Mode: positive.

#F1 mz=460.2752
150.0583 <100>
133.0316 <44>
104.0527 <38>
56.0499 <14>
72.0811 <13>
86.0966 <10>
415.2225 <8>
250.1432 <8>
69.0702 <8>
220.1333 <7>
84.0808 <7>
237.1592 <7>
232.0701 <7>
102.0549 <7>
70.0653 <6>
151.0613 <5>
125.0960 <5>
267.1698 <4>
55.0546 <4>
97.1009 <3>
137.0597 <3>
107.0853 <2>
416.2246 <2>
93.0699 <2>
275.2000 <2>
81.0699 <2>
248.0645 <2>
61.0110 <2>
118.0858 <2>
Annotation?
Best ion formula, uncertain: C23H42NO6S+. A better scan would help confirm this. RT = 167 s.
Assigned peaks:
  55.0546 C4H7+
  56.0499 C3H6N+
  69.0702 C5H9+
  70.0653 C4H8N+
  72.0811 C4H10N+
  84.0808 C5H10N+
  86.0966 C5H12N+
  102.0549 C4H8NO2+
  104.0527 C4H10NS+
  125.0960 C8H13O+
  133.0316 C5H9O2S+
  150.0583 C5H12NO2S+
  220.1333 C13H18NO2+
  250.1432 C14H20NO3+

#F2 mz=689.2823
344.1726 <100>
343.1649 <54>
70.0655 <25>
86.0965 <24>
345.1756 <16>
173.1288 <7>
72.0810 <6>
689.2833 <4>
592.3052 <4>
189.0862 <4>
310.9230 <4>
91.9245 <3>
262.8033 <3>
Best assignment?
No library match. Ranked ion formulas (unconfirmed): C39H42N2NaO8+, score 0.13. By mass alone: 86.0965 C5H12N+, 72.0810 C4H10N+, 70.0655 C4H8N+. Often a marker: 86.0965 (leucine or isoleucine immonium), 70.0655 (proline immonium); isomers are possible. RT = 168 s

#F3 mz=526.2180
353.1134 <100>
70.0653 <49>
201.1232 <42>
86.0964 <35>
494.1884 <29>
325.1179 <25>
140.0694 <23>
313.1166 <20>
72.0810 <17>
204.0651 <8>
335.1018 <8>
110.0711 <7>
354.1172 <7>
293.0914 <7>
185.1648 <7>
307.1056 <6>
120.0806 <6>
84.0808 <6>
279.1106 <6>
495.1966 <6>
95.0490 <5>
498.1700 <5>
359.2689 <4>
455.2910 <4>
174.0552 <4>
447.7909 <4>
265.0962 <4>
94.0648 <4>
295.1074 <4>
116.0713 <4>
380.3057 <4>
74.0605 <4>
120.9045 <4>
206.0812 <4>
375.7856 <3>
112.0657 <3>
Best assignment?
Best ion formula, uncertain: C27H32N3O8+. RT = 167 s.
Assigned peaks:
  70.0653 C4H8N+
  72.0810 C4H10N+
  84.0808 C5H10N+
  86.0964 C5H12N+
  94.0648 C6H8N+
  95.0490 C6H7O+
  110.0711 C5H8N3+
  120.0806 C8H10N+
  140.0694 C7H10NO2+
  174.0552 C10H8NO2+
  185.1648 C10H21N2O+
  201.1232 C9H17N2O3+
  204.0651 C11H10NO3+
  265.0962 C16H13N2O2+
  293.0914 C17H13N2O3+
  313.1166 C17H17N2O4+
  325.1179 C18H17N2O4+
  335.1018 C19H15N2O4+ (loss of C8H17NO4)
  353.1134 C19H17N2O5+ (loss of C8H15NO3)
  494.1884 C26H28N3O7+ (loss of CH4O)

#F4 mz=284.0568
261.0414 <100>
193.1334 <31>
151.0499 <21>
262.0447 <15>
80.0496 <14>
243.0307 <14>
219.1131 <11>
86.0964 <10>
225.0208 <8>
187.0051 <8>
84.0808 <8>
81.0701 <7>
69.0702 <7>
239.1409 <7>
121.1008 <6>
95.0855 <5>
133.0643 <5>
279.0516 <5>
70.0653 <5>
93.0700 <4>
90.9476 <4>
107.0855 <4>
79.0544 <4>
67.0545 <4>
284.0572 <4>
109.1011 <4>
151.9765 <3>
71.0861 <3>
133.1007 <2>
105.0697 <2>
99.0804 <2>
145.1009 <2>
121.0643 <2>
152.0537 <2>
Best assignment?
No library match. Formula: undetermined. By mass alone: 121.1008 C9H13+, 95.0855 C7H11+, 84.0808 C5H10N+, 81.0701 C6H9+, 80.0496 C5H6N+, 69.0702 C5H9+. RT = 165 s

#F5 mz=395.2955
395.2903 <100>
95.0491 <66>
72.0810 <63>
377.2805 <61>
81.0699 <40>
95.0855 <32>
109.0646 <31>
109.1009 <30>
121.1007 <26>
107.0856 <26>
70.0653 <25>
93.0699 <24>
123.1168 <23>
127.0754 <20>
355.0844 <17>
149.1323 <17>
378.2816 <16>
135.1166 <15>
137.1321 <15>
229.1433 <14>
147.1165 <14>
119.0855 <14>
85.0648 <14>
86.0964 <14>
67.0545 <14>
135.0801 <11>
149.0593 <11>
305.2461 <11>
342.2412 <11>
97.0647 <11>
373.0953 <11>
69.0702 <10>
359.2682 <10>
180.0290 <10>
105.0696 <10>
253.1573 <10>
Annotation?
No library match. Formula: undetermined. By mass alone: 149.1323 C11H17+, 147.1165 C11H15+, 137.1321 C10H17+, 135.1166 C10H15+, 123.1168 C9H15+, 121.1007 C9H13+, 119.0855 C9H11+, 109.1009 C8H13+, 107.0856 C8H11+, 105.0696 C8H9+, 95.0855 C7H11+, 93.0699 C7H9+, 86.0964 C5H12N+, 81.0699 C6H9+, 72.0810 C4H10N+, 70.0653 C4H8N+, 69.0702 C5H9+, 67.0545 C5H7+. Often a marker: 86.0964 (leucine or isoleucine immonium), 70.0653 (proline immonium); isomers are possible. RT = 164 s

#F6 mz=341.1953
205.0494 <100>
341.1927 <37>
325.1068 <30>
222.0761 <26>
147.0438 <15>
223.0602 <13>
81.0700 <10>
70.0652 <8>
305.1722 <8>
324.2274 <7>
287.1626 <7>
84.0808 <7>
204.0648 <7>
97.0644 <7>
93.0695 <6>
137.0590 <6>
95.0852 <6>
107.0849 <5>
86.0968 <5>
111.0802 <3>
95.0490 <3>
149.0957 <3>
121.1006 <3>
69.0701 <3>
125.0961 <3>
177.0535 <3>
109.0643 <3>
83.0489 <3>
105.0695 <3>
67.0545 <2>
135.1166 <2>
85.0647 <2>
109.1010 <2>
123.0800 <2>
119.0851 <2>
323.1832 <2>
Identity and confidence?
Best ion formula, uncertain: C18H29O6+. This spectrum alone may not be enough to confirm it. Some main peaks are unassigned, so the spectrum may be mixed. RT = 166 s

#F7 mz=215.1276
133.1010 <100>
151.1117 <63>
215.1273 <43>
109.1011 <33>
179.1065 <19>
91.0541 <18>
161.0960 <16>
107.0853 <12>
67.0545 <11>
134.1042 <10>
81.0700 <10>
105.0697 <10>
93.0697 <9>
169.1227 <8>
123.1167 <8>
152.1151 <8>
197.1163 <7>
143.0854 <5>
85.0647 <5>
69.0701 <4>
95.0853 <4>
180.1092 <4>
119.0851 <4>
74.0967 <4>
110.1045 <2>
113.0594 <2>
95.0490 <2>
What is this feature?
Tentatively the lipid FA 11:2;O2 (C11H18O4, [M+H]+). RT = 161 s.
Assigned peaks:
  67.0545 C5H7+ (loss of C6H12O4)
  69.0701 C5H9+ (loss of C6H10O4)
  81.0700 C6H9+ (loss of C5H10O4)
  85.0647 C5H9O+ (loss of C6H10O3)
  91.0541 C7H7+ (loss of C4H12O4)
  93.0697 C7H9+ (loss of C4H10O4)
  95.0853 C7H11+ (loss of C4H8O4)
  105.0697 C8H9+ (loss of C3H10O4)
  107.0853 C8H11+ (loss of C3H8O4)
  109.1011 C8H13+ (loss of C3H6O4)
  123.1167 C9H15+ (loss of C2H4O4)
  133.1010 C10H13+ (loss of CH6O4)
  143.0854 C11H11+ (loss of H8O4)
  151.1117 C10H15O+ (loss of CH2O2 + H2O)
  161.0960 C11H13O+ (loss of 3 H2O)
  169.1227 C10H17O2+ (loss of CH2O2)
  179.1065 C11H15O2+ (loss of 2 H2O)
  197.1163 C11H17O3+ (loss of H2O)
  215.1273 precursor

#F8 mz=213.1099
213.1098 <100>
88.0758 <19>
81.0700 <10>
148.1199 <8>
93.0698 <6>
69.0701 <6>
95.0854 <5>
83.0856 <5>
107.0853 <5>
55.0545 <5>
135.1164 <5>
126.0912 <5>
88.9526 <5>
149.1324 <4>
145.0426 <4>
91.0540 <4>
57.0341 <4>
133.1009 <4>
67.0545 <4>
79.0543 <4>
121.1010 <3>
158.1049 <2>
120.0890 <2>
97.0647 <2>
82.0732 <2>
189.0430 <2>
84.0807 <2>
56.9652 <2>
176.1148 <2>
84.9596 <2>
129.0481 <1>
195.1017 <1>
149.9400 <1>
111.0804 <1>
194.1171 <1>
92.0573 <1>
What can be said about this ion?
Best ion formula, uncertain: C9H18NaO4+. A better scan would help confirm this. RT = 168 s.
Assigned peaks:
  55.0545 C4H7+ (loss of C5H11NaO4)
  57.0341 C3H5O+ (loss of C6H13NaO3)
  67.0545 C5H7+ (loss of C4H11NaO4)
  69.0701 C5H9+ (loss of C4H9NaO4)
  79.0543 C6H7+ (loss of C3H11NaO4)
  81.0700 C6H9+ (loss of C3H9NaO4)
  83.0856 C6H11+ (loss of C3H7NaO4)
  91.0540 C7H7+ (loss of C2H11NaO4)
  93.0698 C7H9+ (loss of C2H9NaO4)
  95.0854 C7H11+ (loss of C2H7NaO4)
  97.0647 C6H9O+ (loss of C3H9NaO3)
  107.0853 C8H11+ (loss of CH7NaO4)
  111.0804 C7H11O+ (loss of C2H7NaO3)
  121.1010 C9H13+ (loss of H5NaO4)
  213.1098 precursor

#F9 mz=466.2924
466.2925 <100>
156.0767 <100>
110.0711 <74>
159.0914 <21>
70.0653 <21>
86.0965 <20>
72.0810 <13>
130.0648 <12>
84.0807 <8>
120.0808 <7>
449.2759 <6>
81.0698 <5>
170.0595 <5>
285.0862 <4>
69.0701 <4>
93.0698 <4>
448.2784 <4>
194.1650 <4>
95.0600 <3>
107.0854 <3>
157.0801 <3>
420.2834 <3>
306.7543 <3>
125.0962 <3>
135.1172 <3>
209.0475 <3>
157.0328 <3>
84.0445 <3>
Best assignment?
Best ion formula, uncertain: C24H40N3O6+. RT = 167 s.
Assigned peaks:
  69.0701 C5H9+
  70.0653 C4H8N+
  72.0810 C4H10N+
  81.0698 C6H9+
  84.0807 C5H10N+
  86.0965 C5H12N+
  93.0698 C7H9+
  110.0711 C5H8N3+
  120.0808 C8H10N+
  130.0648 C9H8N+
  156.0767 C6H10N3O2+
  159.0914 C10H11N2+
  170.0595 C11H8NO+
  466.2925 precursor

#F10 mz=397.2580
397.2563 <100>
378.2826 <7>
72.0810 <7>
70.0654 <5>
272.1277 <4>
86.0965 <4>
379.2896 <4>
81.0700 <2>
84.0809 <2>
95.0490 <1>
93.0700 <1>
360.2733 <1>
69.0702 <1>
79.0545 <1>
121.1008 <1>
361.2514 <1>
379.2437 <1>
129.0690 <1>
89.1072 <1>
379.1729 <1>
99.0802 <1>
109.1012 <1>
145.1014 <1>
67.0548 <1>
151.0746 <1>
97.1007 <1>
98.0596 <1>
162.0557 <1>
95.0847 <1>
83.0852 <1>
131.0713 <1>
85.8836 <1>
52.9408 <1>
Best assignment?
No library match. Formula: undetermined. By mass alone: 145.1014 C11H13+, 121.1008 C9H13+, 109.1012 C8H13+, 97.1007 C7H13+, 93.0700 C7H9+, 89.1072 C4H13N2+, 86.0965 C5H12N+, 84.0809 C5H10N+, 83.0852 C6H11+, 81.0700 C6H9+, 79.0545 C6H7+, 72.0810 C4H10N+, 70.0654 C4H8N+, 69.0702 C5H9+, 67.0548 C5H7+. Often a marker: 86.0965 (leucine or isoleucine immonium), 84.0809 (lysine or pipecolate immonium), 70.0654 (proline immonium); isomers are possible. RT = 166 s

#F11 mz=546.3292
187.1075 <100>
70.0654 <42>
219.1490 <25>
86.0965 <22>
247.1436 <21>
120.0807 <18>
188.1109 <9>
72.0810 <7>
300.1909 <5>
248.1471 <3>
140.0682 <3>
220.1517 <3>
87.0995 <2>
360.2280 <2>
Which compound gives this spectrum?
C28H44N5O6+; most likely C28H43N5O6 as [M+H]+. No structure assigned. Class: Polypeptides. RT = 161 s.
Assigned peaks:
  70.0654 C4H8N+
  72.0810 C4H10N+
  86.0965 C5H12N+
  120.0807 C8H10N+
  187.1075 C8H15N2O3+
  219.1490 C13H19N2O+
  247.1436 C14H19N2O2+
  300.1909 C14H26N3O4+

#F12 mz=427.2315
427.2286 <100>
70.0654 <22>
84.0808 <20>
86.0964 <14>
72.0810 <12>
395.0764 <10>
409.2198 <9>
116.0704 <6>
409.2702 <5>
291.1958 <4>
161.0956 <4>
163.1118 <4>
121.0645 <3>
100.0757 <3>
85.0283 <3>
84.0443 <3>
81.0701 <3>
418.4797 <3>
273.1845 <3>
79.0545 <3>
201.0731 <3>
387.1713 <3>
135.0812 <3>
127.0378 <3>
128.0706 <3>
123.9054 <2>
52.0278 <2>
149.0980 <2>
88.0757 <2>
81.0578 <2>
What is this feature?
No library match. Formula: undetermined. Precursor loses H2O to 409.2198. By mass alone: 135.0812 C9H11O+, 116.0704 C5H10NO2+, 88.0757 C4H10NO+, 86.0964 C5H12N+, 85.0283 C4H5O2+, 84.0808 C5H10N+, 84.0443 C4H6NO+, 81.0701 C6H9+, 79.0545 C6H7+, 72.0810 C4H10N+, 70.0654 C4H8N+. Often a marker: 86.0964 (leucine or isoleucine immonium), 84.0808 (lysine or pipecolate immonium), 70.0654 (proline immonium); isomers are possible. RT = 165 s

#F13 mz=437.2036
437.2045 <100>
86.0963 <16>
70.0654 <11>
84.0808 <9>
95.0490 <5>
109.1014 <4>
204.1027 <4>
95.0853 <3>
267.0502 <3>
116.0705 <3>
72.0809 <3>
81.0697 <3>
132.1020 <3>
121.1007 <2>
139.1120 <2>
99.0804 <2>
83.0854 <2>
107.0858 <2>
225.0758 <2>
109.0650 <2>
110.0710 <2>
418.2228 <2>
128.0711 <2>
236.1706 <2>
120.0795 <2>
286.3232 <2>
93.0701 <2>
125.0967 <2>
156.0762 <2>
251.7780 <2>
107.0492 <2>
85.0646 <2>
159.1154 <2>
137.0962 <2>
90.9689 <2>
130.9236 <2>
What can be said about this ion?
C23H30N2NaO5+; most likely C23H30N2O5 as [M+Na]+. No structure assigned. This ion alone may not settle the call. RT = 167 s.
Assigned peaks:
  70.0654 C4H8N+
  72.0809 C4H10N+
  81.0697 C6H9+
  83.0854 C6H11+
  84.0808 C5H10N+
  85.0646 C5H9O+
  86.0963 C5H12N+
  93.0701 C7H9+
  95.0490 C6H7O+
  95.0853 C7H11+
  99.0804 C6H11O+
  107.0492 C7H7O+
  107.0858 C8H11+
  109.0650 C7H9O+
  109.1014 C8H13+
  116.0705 C5H10NO2+
  121.1007 C9H13+
  125.0967 C8H13O+
  128.0711 C6H10NO2+
  132.1020 C6H14NO2+
  137.0962 C9H13O+
  139.1120 C9H15O+
  204.1027 C12H14NO2+
  225.0758 C11H13O5+
  267.0502 C13H10NNaO4+•
  437.2045 precursor

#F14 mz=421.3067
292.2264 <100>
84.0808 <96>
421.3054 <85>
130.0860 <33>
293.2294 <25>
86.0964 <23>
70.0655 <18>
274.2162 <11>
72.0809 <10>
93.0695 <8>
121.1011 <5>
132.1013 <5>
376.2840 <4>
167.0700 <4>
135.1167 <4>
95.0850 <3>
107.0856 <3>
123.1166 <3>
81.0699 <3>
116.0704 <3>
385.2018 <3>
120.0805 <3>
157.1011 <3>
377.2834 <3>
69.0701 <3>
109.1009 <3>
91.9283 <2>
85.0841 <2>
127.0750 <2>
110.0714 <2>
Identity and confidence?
Best ion formula, uncertain: C24H41N2O4+. A better scan would help confirm this. RT = 162 s.
Assigned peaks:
  70.0655 C4H8N+
  72.0809 C4H10N+
  84.0808 C5H10N+
  86.0964 C5H12N+
  93.0695 C7H9+
  121.1011 C9H13+
  130.0860 C6H12NO2+
  132.1013 C6H14NO2+
  274.2162 C18H28NO+ (loss of C6H13NO3)
  292.2264 C18H30NO2+ (loss of C6H11NO2)
  376.2840 C23H38NO3+ (loss of CH3NO)
  421.3054 precursor

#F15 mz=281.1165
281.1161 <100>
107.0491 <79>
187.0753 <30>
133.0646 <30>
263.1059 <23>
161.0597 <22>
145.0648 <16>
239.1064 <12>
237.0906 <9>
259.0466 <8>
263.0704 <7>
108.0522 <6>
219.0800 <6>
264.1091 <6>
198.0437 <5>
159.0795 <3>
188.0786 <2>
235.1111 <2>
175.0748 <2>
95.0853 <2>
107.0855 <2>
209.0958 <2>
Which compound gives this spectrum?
Ion formula C18H17O3+; adduct and structure open. RT = 164 s.
Assigned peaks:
  107.0491 C7H7O+ (loss of C11H10O2)
  133.0646 C9H9O+ (loss of C9H8O2)
  145.0648 C10H9O+ (loss of C8H8O2)
  159.0795 C11H11O+ (loss of C7H6O2)
  161.0597 C10H9O2+ (loss of C8H8O)
  187.0753 C12H11O2+ (loss of C6H6O)
  219.0800 C16H11O+ (loss of C2H6O2)
  237.0906 C16H13O2+ (loss of C2H4O)
  239.1064 C16H15O2+ (loss of C2H2O)
  263.1059 C18H15O2+ (loss of H2O)
  281.1161 precursor
Chance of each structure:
  24% Enterolactone, O=C1OCC(Cc2cccc(O)c2)C1Cc1cccc(O)c1 as [M+H-H2O]+
  9% O=CC(=Cc1ccc(O)cc1)CC=Cc1ccc(O)cc1 as [M+H]+
  67% not listed

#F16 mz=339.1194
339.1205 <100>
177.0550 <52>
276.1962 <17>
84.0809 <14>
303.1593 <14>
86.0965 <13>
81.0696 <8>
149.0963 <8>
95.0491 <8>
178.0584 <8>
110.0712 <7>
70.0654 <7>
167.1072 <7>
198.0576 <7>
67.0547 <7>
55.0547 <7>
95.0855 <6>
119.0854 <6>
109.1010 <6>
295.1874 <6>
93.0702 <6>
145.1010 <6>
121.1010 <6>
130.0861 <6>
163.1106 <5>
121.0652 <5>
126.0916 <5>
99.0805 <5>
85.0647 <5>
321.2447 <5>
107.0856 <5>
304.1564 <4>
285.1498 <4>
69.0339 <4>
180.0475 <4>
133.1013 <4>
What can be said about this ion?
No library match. Formula: undetermined. By mass alone: 145.1010 C11H13+, 133.1013 C10H13+, 121.1010 C9H13+, 121.0652 C8H9O+, 119.0854 C9H11+, 109.1010 C8H13+, 107.0856 C8H11+, 95.0855 C7H11+, 93.0702 C7H9+, 86.0965 C5H12N+, 84.0809 C5H10N+, 81.0696 C6H9+, 70.0654 C4H8N+, 69.0339 C4H5O+, 67.0547 C5H7+, 55.0547 C4H7+. Often a marker: 86.0965 (leucine or isoleucine immonium), 84.0809 (lysine or pipecolate immonium); isomers are possible. RT = 165 s

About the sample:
Organism: Mus musculus
Mass spectrometer: Q Exactive
Strain: C57BL/6N
Method: C18 UHPLC, Q Exactive, positive mode
Material: feces
Title: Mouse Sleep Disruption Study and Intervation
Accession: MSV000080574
